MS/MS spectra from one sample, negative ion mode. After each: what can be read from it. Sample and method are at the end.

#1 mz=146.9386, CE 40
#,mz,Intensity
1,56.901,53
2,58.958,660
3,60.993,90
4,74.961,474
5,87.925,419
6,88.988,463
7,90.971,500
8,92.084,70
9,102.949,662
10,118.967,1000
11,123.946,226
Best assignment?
Likely inorganic or metal-containing ion. The spectrum may be mixed. Retention 0.4 min.

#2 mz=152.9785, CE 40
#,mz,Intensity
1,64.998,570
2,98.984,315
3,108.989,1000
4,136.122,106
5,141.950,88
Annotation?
Likely inorganic or metal-containing ion. This scan alone may not settle the call. Retention 0.4 min.

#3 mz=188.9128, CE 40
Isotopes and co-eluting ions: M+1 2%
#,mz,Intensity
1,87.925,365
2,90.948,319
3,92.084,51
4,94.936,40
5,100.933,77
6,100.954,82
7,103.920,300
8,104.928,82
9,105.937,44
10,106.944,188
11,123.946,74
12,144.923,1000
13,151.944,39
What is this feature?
Likely inorganic or metal-containing ion. Retention 0.4 min.

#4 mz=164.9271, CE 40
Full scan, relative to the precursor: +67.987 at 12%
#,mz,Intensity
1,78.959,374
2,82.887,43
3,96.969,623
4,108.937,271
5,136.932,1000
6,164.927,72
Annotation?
Likely inorganic or metal-containing ion. Retention 0.4 min.

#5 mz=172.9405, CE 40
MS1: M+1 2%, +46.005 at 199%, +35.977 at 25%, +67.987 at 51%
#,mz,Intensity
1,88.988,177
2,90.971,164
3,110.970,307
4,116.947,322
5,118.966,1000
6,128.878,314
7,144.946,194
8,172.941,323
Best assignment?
Likely inorganic or metal-containing ion. Retention 0.5 min.

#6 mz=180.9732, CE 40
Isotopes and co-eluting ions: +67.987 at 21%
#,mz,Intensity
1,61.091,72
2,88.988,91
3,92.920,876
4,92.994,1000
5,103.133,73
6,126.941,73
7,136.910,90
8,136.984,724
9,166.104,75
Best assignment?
Likely inorganic or metal-containing ion. Retention 0.5 min.

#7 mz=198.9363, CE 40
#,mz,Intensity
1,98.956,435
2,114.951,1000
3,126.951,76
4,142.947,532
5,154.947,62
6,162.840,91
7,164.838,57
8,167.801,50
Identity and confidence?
Likely inorganic or metal-containing ion. Retention 0.5 min.

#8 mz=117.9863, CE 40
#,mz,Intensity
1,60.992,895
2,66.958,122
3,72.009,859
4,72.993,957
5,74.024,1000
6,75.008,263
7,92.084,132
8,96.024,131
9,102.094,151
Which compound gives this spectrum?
Ion formula C3HO5-; adduct and structure open. The selected precursor is its M+1 isotope peak. The spectrum may be mixed. Retention 0.5 min.

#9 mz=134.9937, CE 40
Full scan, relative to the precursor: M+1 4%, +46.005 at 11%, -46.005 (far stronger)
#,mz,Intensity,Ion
1,60.993,82,CHO3- (loss of C2H2O3)
2,63.005,161,
3,92.086,100,
4,116.983,1000,C3HO5- (loss of H2O)
Identity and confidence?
Tentative composition C3H3O6-. Retention 0.5 min.

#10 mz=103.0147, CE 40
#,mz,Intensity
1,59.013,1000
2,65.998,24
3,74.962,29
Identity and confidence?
Tentative composition C2H3N2O3-. Another ion of the same compound would help confirm this. The spectrum may be mixed. Retention 0.5 min.

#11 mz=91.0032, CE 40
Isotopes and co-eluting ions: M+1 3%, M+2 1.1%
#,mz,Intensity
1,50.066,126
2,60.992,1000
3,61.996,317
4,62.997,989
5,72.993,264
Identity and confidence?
Losses from the precursor: H2O to 72.993, CH2O to 60.992. Formula: undetermined. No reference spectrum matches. Retention 0.5 min.

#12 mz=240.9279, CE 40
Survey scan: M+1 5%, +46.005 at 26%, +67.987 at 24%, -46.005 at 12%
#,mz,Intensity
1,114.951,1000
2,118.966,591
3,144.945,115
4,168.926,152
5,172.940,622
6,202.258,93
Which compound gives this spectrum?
Likely inorganic or metal-containing ion. Retention 0.5 min.

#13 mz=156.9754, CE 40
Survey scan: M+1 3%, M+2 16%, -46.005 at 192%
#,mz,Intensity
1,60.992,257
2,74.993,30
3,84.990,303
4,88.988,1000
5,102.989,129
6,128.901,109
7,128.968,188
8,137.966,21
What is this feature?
Likely magnesium adduct ion: MgC5H2O3Na-. Retention 0.6 min.

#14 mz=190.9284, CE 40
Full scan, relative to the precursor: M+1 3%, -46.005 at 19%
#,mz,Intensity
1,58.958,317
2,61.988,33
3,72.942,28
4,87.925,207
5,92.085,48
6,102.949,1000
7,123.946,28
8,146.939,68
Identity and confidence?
Likely inorganic or metal-containing ion. Retention 0.6 min.

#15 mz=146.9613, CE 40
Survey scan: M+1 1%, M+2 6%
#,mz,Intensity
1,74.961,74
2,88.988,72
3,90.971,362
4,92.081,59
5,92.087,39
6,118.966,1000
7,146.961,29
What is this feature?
Likely inorganic or metal-containing ion. Retention 0.6 min.

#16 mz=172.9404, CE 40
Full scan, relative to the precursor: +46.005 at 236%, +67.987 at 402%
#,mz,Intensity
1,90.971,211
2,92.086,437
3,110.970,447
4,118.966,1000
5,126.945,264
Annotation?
Likely inorganic or metal-containing ion. Retention 0.6 min.

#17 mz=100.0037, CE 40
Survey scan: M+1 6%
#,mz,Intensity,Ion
1,72.993,1000,C2HO3- (loss of HCN)
2,100.004,74,C3H2NO3- precursor
Identity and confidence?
C3H2NO3-; most likely C3H3NO3 as [M-H]-. No structure assigned. This scan alone may not settle the call. Retention 0.8 min.
Possible structures for C3H3NO3 [M-H]- (probability): 0.11 2-cyano-2-hydroxyacetic acid, N#CC(O)C(=O)O (in silico); 0.03 4-hydroxy-2H-1,2-oxazol-5-one, O=c1o[nH]cc1O; 0.86 not listed

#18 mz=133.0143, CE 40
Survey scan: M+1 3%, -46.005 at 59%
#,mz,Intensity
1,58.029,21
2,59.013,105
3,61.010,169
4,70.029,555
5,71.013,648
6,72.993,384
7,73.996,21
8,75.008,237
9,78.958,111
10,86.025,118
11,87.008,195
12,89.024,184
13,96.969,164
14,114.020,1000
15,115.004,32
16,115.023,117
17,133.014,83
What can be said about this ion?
Ion formula C4H5O5-; adduct and structure open. Retention 0.9 min.

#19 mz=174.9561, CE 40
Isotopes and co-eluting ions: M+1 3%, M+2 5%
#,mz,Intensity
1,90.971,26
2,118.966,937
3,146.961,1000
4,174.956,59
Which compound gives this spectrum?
Likely calcium adduct ion: CaC3H3O6-. This scan alone may not settle the call. Retention 0.9 min.

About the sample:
Sample origin: Canis lupus familiaris
MS platform: Thermo Q Exactive Orbitrap
Material: serum
Sample: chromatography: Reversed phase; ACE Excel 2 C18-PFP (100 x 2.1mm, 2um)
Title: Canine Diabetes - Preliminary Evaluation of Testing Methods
